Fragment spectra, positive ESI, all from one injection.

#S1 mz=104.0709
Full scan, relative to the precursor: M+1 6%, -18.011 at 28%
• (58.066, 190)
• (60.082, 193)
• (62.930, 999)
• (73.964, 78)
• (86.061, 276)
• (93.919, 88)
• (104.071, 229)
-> Likely formula C4H9NO2 ([M+H]+, ion C4H10NO2+). RT = 23.3 min CE 35.

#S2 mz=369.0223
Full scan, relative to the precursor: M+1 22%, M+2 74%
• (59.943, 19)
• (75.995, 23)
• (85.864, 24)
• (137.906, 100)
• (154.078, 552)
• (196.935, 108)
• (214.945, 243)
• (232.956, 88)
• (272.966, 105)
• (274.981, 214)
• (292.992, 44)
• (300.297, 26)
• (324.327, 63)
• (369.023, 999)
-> Reads as inorganic or metal-containing ion. (p = 0.80). RT = 23.8 min CE 35.

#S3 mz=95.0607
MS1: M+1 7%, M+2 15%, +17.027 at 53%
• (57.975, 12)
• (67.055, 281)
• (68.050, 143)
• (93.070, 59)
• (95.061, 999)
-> Likely formula C5H6N2 ([M+H]+, ion C5H7N2+). RT = 23.9 min CE 35.

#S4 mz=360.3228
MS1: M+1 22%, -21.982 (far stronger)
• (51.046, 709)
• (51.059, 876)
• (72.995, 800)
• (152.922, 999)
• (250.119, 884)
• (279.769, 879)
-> Composition C22H43NNaO+; not identified further. This ion alone may not settle the call. Some main peaks are unassigned, so the spectrum may be mixed. RT = 23.2 min CE 35.

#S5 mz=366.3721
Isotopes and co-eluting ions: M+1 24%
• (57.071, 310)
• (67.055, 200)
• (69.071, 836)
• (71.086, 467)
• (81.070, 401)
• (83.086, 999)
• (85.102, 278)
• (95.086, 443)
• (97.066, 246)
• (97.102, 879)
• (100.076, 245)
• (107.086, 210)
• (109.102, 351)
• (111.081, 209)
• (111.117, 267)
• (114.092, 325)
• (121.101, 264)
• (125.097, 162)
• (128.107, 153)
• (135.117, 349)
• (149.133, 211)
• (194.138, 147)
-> Likely formula C24H47NO ([M+H]+, ion C24H48NO+). (p = 0.94). RT = 23.1 min CE 35.
Peaks:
- 57.071 C4H9+
- 67.055 C5H7+
- 69.071 C5H9+
- 71.086 C5H11+
- 81.070 C6H9+
- 83.086 C6H11+
- 85.102 C6H13+
- 95.086 C7H11+
- 97.066 C6H9O+
- 97.102 C7H13+
- 100.076 C5H10NO+
- 107.086 C8H11+
- 109.102 C8H13+
- 111.081 C7H11O+
- 111.117 C8H15+
- 114.092 C6H12NO+
- 121.101 C9H13+
- 125.097 C8H13O+
- 128.107 C7H14NO+
- 135.117 C10H15+
- 149.133 C11H17+

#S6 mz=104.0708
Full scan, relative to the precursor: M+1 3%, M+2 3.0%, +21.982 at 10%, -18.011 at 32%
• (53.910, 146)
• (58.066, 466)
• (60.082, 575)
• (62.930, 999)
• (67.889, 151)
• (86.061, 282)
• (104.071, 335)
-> Likely formula C4H9NO2 ([M+H]+, ion C4H10NO2+). (p = 0.84). RT = 24.0 min CE 35.
Peaks:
- 58.066 C3H8N+ (CH2O2 lost)
- 60.082 C3H10N+ (CO2 lost)
- 86.061 C4H8NO+ (H2O lost)
- 104.071 C4H10NO2+ precursor
Possible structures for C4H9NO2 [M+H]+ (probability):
- N-Ethylglycine, CCNCC(=O)O, p=11%
- 2-aminobutyric acid, CCC(N)C(=O)O, p=11%
- Dimethylglycine, CN(C)CC(=O)O, p=6%
- Methyl L-alaninate, COC(=O)C(C)N, p=4%
- something else, p=68%

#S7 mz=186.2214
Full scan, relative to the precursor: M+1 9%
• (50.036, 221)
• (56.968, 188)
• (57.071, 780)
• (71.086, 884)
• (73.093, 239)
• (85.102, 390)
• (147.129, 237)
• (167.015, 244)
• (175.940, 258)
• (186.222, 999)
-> Candidate ion formulas, none certain: C12H28N+ (46% of fragment height). Under C12H28N+: assigned ions: 85.102 C6H13+, 71.086 C5H11+, 57.071 C4H9+. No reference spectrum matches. RT = 24.0 min CE 35.

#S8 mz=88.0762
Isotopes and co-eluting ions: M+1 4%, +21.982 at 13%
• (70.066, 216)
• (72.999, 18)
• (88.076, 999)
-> Composition C4H10NO+; not identified further. (p = 0.92). RT = 22.9 min CE 35.
Peaks:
- 70.066 C4H8N+ (H2O lost)
- 88.076 C4H10NO+ precursor
Possible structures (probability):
- Diethanolamine, OCCNCCO as [M+H-H2O]+, p=28%
- 1,2-dimethylaziridin-2-ol, CN1CC1(C)O as [M+H]+, p=5%
- 2-(1-Aziridinyl)ethanol, OCCN1CC1 as [M+H]+, p=4%
- something else, p=63%

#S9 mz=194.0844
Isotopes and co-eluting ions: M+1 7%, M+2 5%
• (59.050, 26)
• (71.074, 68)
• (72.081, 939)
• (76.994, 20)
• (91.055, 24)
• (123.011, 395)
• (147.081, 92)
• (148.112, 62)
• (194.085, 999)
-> Tentative composition C7H16NO3S+. (p = 0.77). RT = 24.1 min CE 35.
Peaks:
- 72.081 C4H10N+
- 123.011 C3H7O3S+ (C4H9N lost)
- 194.085 C7H16NO3S+ precursor

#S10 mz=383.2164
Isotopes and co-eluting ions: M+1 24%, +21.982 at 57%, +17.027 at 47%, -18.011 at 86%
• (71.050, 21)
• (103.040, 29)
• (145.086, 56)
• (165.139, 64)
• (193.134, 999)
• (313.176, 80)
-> Candidate ion formulas, none certain: C19H31N2O6+ (95% of fragment height). If right, neutral C19H30N2O6, [M+H]+. Under C19H31N2O6+: peaks explained: 313.176 C15H25N2O5+, 193.134 C11H17N2O+, 165.139 C10H17N2+, 145.086 C7H13O3+. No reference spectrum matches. RT = 23.0 min CE 35.

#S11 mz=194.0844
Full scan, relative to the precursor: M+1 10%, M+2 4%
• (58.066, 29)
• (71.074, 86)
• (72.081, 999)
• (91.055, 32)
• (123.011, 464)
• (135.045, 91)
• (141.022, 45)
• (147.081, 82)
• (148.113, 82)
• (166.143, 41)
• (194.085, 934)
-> Tentatively 3-[2-hydroxypropyl(methyl)amino]propane-1-sulfonic acid, CC(O)CN(C)CCCS(=O)(=O)O or a related isomer (C7H17NO4S, [M+H-H2O]+). (p = 0.50). RT = 22.9 min CE 35.
Peaks:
- 72.081 C4H10N+
- 123.011 C3H7O3S+ (C4H9N lost)
- 194.085 C7H16NO3S+ precursor
Possible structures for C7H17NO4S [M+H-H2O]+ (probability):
- 3-[2-hydroxypropyl(methyl)amino]propane-1-sulfonic acid, CC(O)CN(C)CCCS(=O)(=O)O, p=27%
- C[N+](C)(CCO)CCCS(=O)(=O)[O-], p=3%
- something else, p=70%

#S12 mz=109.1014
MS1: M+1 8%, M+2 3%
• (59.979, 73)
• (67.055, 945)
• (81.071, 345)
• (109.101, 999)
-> Tentative composition C8H13+. (p = 0.90). RT = 23.5 min CE 35.
Peaks:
- 67.055 C5H7+ (C3H6 lost)
- 81.071 C6H9+ (C2H4 lost)
- 109.101 C8H13+ precursor

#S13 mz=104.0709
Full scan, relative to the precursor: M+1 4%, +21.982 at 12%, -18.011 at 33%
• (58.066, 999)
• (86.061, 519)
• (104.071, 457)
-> Tentatively 3-aminoisobutanoic acid, CC(CN)C(=O)O or a related isomer (C4H9NO2, [M+H]+). (p = 0.58). RT = 22.9 min CE 35.
Peaks:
- 58.066 C3H8N+ (CH2O2 lost)
- 86.061 C4H8NO+ (H2O lost)
- 104.071 C4H10NO2+ precursor
Possible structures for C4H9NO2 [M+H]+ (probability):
- 3-aminoisobutanoic acid, CC(CN)C(=O)O, p=35%
- something else, p=65%

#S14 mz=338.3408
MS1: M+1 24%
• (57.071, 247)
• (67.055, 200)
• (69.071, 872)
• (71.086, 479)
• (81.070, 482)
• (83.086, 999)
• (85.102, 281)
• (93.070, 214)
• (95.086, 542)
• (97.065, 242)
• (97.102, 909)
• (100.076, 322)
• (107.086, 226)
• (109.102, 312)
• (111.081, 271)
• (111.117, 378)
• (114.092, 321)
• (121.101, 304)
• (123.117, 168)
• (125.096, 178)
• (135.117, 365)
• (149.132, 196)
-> Likely formula C22H43NO ([M+H]+, ion C22H44NO+). Likely class: Fatty Acyls. (p = 0.94). RT = 23.4 min CE 35.
Peaks:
- 57.071 C4H9+
- 67.055 C5H7+
- 69.071 C5H9+
- 71.086 C5H11+
- 81.070 C6H9+
- 83.086 C6H11+
- 85.102 C6H13+
- 93.070 C7H9+
- 95.086 C7H11+
- 97.065 C6H9O+
- 97.102 C7H13+
- 100.076 C5H10NO+
- 107.086 C8H11+
- 109.102 C8H13+
- 111.081 C7H11O+
- 111.117 C8H15+
- 114.092 C6H12NO+
- 121.101 C9H13+
- 123.117 C9H15+
- 125.096 C8H13O+
- 135.117 C10H15+
- 149.132 C11H17+

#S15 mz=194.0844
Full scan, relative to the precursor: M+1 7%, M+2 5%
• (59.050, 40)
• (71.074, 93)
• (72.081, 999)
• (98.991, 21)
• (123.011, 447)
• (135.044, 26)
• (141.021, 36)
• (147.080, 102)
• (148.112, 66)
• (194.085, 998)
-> Tentatively 3-[2-hydroxypropyl(methyl)amino]propane-1-sulfonic acid, CC(O)CN(C)CCCS(=O)(=O)O or a related isomer (C7H17NO4S, [M+H-H2O]+). (p = 0.50). RT = 23.3 min CE 35.
Peaks:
- 59.050 C3H7O+
- 72.081 C4H10N+
- 123.011 C3H7O3S+ (C4H9N lost)
- 194.085 C7H16NO3S+ precursor
Possible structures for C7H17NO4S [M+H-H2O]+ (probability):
- 3-[2-hydroxypropyl(methyl)amino]propane-1-sulfonic acid, CC(O)CN(C)CCCS(=O)(=O)O, p=27%
- C[N+](C)(CCO)CCCS(=O)(=O)[O-], p=3%
- something else, p=70%

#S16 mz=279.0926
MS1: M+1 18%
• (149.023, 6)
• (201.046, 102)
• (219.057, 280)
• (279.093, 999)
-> Tentative composition C18H16OP+. RT = 23.1 min CE 35.

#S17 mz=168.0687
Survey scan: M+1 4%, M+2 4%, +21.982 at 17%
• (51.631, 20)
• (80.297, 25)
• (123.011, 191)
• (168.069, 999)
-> Tentative composition C5H14NO3S+. A better scan would help confirm this. (p = 0.72). RT = 23.8 min CE 35.
Peaks:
- 123.011 C3H7O3S+ (C2H7N lost)
- 168.069 C5H14NO3S+ precursor

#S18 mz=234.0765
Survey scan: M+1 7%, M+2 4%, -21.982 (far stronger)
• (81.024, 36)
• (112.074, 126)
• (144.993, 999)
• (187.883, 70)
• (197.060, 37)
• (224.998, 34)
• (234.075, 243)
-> Likely formula C7H17NO4S ([M+Na]+, ion C7H17NNaO4S+). Likely class: Organic sulfonic acids and derivatives. (p = 0.87). RT = 23.4 min CE 35.
Peaks:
- 112.074 C4H11NNaO+
- 144.993 C3H6NaO3S+ (C4H11NO lost)
- 234.075 C7H17NNaO4S+ precursor
Possible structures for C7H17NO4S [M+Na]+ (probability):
- C[N+](C)(CCO)CCCS(=O)(=O)[O-], p=32%
- something else, p=68%

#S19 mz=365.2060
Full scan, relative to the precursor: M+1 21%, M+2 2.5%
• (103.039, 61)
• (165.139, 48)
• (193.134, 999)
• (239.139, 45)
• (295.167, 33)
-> Candidate ion formulas, none certain: C19H29N2O5+ (96% of fragment height). If right, neutral C19H28N2O5, [M+H]+. Under C19H29N2O5+: peaks explained: 239.139 C12H19N2O3+, 193.134 C11H17N2O+, 165.139 C10H17N2+, 103.039 C4H7O3+. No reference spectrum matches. RT = 23.0 min CE 35.

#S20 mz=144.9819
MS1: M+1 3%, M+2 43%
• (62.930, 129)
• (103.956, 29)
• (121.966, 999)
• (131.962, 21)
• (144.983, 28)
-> Reads as inorganic or metal-containing ion. (p = 0.80). RT = 23.4 min CE 35.

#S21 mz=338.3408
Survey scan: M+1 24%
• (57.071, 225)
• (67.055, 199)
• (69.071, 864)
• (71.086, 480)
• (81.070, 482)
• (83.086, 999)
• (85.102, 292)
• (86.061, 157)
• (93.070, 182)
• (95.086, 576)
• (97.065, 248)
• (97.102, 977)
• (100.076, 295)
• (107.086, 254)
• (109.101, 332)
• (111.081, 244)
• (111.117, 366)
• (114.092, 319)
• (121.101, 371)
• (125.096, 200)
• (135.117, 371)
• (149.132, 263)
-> Likely formula C22H43NO ([M+H]+, ion C22H44NO+). (p = 0.95). RT = 23.0 min CE 35.
Peaks:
- 57.071 C4H9+
- 67.055 C5H7+
- 69.071 C5H9+
- 71.086 C5H11+
- 81.070 C6H9+
- 83.086 C6H11+
- 85.102 C6H13+
- 86.061 C4H8NO+
- 93.070 C7H9+
- 95.086 C7H11+
- 97.065 C6H9O+
- 97.102 C7H13+
- 100.076 C5H10NO+
- 107.086 C8H11+
- 109.101 C8H13+
- 111.081 C7H11O+
- 111.117 C8H15+
- 114.092 C6H12NO+
- 121.101 C9H13+
- 125.096 C8H13O+
- 135.117 C10H15+
- 149.132 C11H17+

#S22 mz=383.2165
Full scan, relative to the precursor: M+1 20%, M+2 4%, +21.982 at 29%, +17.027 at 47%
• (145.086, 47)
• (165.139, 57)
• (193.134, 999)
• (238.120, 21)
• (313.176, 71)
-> Low-mass fragments fit 165.139 C10H17N2+. Candidate ion formulas, none certain: C19H31N2O6+ (93% of fragment height). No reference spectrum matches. RT = 24.1 min CE 35.

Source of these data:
Sample origin: Homo sapiens
Acquired on: Thermo Q Exactive Orbitrap
Preparation in this study: Cells rinsed in ice-cold ammonium acetate, extracted with 80% methanol, dried, resuspended in water/acetonitrile; ZIC-pHILIC HILIC column, Q-Exactive, polarity switching, MS1 resolution 70,000.
Sample: treatment: IL-2 and IL-15 stimulation; material: primary NK cells from blood; time: day 3
Dataset: Primary human and mouse NK cell metabolomics
Repository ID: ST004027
